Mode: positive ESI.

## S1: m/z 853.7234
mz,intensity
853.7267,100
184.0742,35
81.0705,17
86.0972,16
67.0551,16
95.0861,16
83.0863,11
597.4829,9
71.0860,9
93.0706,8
Low-mass fragments fit 95.0861 C7H11+, 93.0706 C7H9+, 86.0972 C5H12N+, 83.0863 C6H11+, 81.0705 C6H9+, 71.0860 C5H11+, 67.0551 C5H7+. No formula scored well. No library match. Retention time: 4.3 min.

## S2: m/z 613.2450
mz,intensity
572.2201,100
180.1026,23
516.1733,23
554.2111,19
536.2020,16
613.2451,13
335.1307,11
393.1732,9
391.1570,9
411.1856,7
Tentative formulas, best first: C27H42N4O8PS+ (score 0.09, explains 100%). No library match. Retention time: 2.6 min.

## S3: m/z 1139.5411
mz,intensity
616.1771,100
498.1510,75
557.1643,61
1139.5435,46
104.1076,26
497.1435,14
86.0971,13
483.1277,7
Low-mass fragments fit 104.1076 C5H14NO+, 86.0971 C5H12N+. Commonly read as 104.1076 (choline), though other structures fit. No formula scored well. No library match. Retention time: 3.0 min.

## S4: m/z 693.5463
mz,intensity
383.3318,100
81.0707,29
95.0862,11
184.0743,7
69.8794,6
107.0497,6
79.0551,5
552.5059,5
Tentative formulas, best first: C45H73O5+ (score 0.62, explains 88%). The first would be C45H72O5 as [M+H]+. If C45H73O5+: main product ions: 383.3318 C27H43O+, 107.0497 C7H7O+, 95.0862 C7H11+, 81.0707 C6H9+, 79.0551 C6H7+. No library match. Retention time: 4.2 min.

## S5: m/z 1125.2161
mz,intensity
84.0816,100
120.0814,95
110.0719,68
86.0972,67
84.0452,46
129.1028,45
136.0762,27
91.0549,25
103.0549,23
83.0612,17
Low-mass fragments fit 129.1028 C6H13N2O+, 120.0814 C8H10N+, 110.0719 C5H8N3+, 103.0549 C8H7+, 91.0549 C7H7+, 86.0972 C5H12N+, 84.0816 C5H10N+, 84.0452 C4H6NO+, 83.0612 C4H7N2+. Commonly read as 120.0814 (phenylalanine immonium), 110.0719 (histidine immonium), 91.0549 (benzyl or tropylium), though other structures fit. No formula scored well. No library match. Retention time: 2.5 min.

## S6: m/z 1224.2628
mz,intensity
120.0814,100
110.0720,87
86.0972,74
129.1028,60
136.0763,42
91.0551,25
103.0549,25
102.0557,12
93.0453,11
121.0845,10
Low-mass fragments fit 136.0763 C8H10NO+, 129.1028 C6H13N2O+, 120.0814 C8H10N+, 110.0720 C5H8N3+, 103.0549 C8H7+, 102.0557 C4H8NO2+, 93.0453 C5H5N2+, 91.0551 C7H7+, 86.0972 C5H12N+. Commonly read as 136.0763 (tyrosine immonium), 120.0814 (phenylalanine immonium), 110.0720 (histidine immonium), though other structures fit. No formula scored well. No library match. Retention time: 6.0 min.

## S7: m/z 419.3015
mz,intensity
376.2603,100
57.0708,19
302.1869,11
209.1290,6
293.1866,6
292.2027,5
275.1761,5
Tentative formulas, best first: C23H39N4O3+ (score 0.66, explains 97%). The first would be C23H38N4O3 as [M+H]+. If C23H39N4O3+: main product ions: 376.2603 C21H34N3O3+, 302.1869 C17H24N3O2+, 293.1866 C16H25N2O3+, 292.2027 C16H26N3O2+, 275.1761 C16H23N2O2+, 209.1290 C11H17N2O2+, 57.0708 C4H9+. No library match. Retention time: 2.8 min.

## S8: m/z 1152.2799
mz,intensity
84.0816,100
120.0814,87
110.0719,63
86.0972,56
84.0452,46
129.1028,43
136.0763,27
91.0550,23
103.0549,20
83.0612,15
Low-mass fragments fit 136.0763 C8H10NO+, 120.0814 C8H10N+, 110.0719 C5H8N3+, 103.0549 C8H7+, 91.0550 C7H7+, 86.0972 C5H12N+, 84.0816 C5H10N+, 84.0452 C4H6NO+, 83.0612 C4H7N2+. Commonly read as 136.0763 (tyrosine immonium), 120.0814 (phenylalanine immonium), 110.0719 (histidine immonium), though other structures fit. No formula scored well. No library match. Retention time: 2.5 min.

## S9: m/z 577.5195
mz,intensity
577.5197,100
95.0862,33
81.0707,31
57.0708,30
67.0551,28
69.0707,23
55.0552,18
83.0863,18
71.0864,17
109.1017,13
Best ion formula, uncertain: C37H69O4+. Retention time: 3.5 min.
Peak formulas, by exact mass: 577.5197: C37H69O4+ (precursor); 109.1017: C8H13+; 95.0862: C7H11+; 83.0863: C6H11+; 81.0707: C6H9+; 71.0864: C5H11+; 69.0707: C5H9+; 67.0551: C5H7+; 57.0708: C4H9+; 55.0552: C4H7+

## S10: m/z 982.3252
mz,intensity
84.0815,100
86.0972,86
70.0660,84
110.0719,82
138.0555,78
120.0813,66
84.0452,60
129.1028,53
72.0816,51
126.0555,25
Low-mass fragments fit 129.1028 C6H13N2O+, 126.0555 C6H8NO2+, 120.0813 C8H10N+, 110.0719 C5H8N3+, 86.0972 C5H12N+, 84.0815 C5H10N+, 84.0452 C4H6NO+, 72.0816 C4H10N+, 70.0660 C4H8N+. Commonly read as 120.0813 (phenylalanine immonium), 110.0719 (histidine immonium), 84.0815 (lysine or pipecolate immonium), though other structures fit. No formula scored well. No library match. Retention time: 2.6 min.

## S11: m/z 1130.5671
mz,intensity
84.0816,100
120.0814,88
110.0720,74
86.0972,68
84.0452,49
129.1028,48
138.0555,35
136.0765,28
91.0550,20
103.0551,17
Low-mass fragments fit 136.0765 C8H10NO+, 129.1028 C6H13N2O+, 120.0814 C8H10N+, 110.0720 C5H8N3+, 103.0551 C8H7+, 91.0550 C7H7+, 86.0972 C5H12N+, 84.0816 C5H10N+, 84.0452 C4H6NO+. Commonly read as 136.0765 (tyrosine immonium), 120.0814 (phenylalanine immonium), 110.0720 (histidine immonium), though other structures fit. No formula scored well. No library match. Retention time: 2.6 min.

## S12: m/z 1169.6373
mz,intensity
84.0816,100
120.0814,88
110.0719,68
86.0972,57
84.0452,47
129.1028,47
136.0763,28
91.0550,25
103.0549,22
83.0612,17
Low-mass fragments fit 136.0763 C8H10NO+, 129.1028 C6H13N2O+, 120.0814 C8H10N+, 110.0719 C5H8N3+, 103.0549 C8H7+, 91.0550 C7H7+, 86.0972 C5H12N+, 84.0816 C5H10N+, 84.0452 C4H6NO+, 83.0612 C4H7N2+. Commonly read as 136.0763 (tyrosine immonium), 120.0814 (phenylalanine immonium), 110.0719 (histidine immonium), though other structures fit. No formula scored well. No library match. Retention time: 2.5 min.

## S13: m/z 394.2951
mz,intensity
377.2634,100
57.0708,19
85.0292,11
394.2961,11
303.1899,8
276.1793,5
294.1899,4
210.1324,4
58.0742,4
Low-mass fragments fit 85.0292 C4H5O2+, 57.0708 C4H9+. No formula scored well. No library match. Retention time: 2.8 min.

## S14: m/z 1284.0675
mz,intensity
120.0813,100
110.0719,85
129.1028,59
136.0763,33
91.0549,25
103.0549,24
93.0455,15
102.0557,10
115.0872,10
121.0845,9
Low-mass fragments fit 136.0763 C8H10NO+, 120.0813 C8H10N+, 115.0872 C5H11N2O+, 110.0719 C5H8N3+, 103.0549 C8H7+, 102.0557 C4H8NO2+, 93.0455 C5H5N2+, 91.0549 C7H7+. Commonly read as 136.0763 (tyrosine immonium), 120.0813 (phenylalanine immonium), 110.0719 (histidine immonium), though other structures fit. No formula scored well. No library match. Retention time: 2.5 min.

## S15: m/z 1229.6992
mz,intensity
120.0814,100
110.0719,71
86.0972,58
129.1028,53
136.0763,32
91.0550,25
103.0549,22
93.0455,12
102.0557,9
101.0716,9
Low-mass fragments fit 136.0763 C8H10NO+, 129.1028 C6H13N2O+, 120.0814 C8H10N+, 110.0719 C5H8N3+, 103.0549 C8H7+, 102.0557 C4H8NO2+, 101.0716 C4H9N2O+, 93.0455 C5H5N2+, 91.0550 C7H7+, 86.0972 C5H12N+. Commonly read as 136.0763 (tyrosine immonium), 120.0814 (phenylalanine immonium), 110.0719 (histidine immonium), though other structures fit. No formula scored well. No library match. Retention time: 2.5 min.

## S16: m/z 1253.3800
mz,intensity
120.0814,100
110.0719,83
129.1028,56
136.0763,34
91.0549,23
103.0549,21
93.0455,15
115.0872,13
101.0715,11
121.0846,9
Low-mass fragments fit 136.0763 C8H10NO+, 129.1028 C6H13N2O+, 120.0814 C8H10N+, 115.0872 C5H11N2O+, 110.0719 C5H8N3+, 103.0549 C8H7+, 101.0715 C4H9N2O+, 93.0455 C5H5N2+, 91.0549 C7H7+. Commonly read as 136.0763 (tyrosine immonium), 120.0814 (phenylalanine immonium), 110.0719 (histidine immonium), though other structures fit. No formula scored well. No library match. Retention time: 6.0 min.

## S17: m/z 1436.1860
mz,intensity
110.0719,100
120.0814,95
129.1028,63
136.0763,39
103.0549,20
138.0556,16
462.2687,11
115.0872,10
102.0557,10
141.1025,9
Low-mass fragments fit 138.0556 C7H8NO2+, 136.0763 C8H10NO+, 129.1028 C6H13N2O+, 120.0814 C8H10N+, 115.0872 C5H11N2O+, 110.0719 C5H8N3+, 103.0549 C8H7+, 102.0557 C4H8NO2+. Commonly read as 136.0763 (tyrosine immonium), 120.0814 (phenylalanine immonium), 110.0719 (histidine immonium), though other structures fit. No formula scored well. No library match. Retention time: 2.6 min.

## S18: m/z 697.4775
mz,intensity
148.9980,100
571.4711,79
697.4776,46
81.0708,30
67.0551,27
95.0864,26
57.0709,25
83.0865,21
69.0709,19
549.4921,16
Low-mass fragments fit 95.0864 C7H11+, 83.0865 C6H11+, 81.0708 C6H9+, 69.0709 C5H9+, 67.0551 C5H7+, 57.0709 C4H9+. Tentative formulas, best first: C37H71NaO8P+ (score 0.25, explains 89%). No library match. Retention time: 5.4 min.

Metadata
Species: Mus musculus
Acquired on: Q Exactive Plus
Sample: latitude and longitude as deposited: 35.19 N, 97.44 W; material: plasma; health: influenza; method: C8 reverse phase, positive polarity, ddMS2, Q Exactive Plus; extract: methanol-water then dichloromethane-methanol; treatment: influenza A virus infection
Project: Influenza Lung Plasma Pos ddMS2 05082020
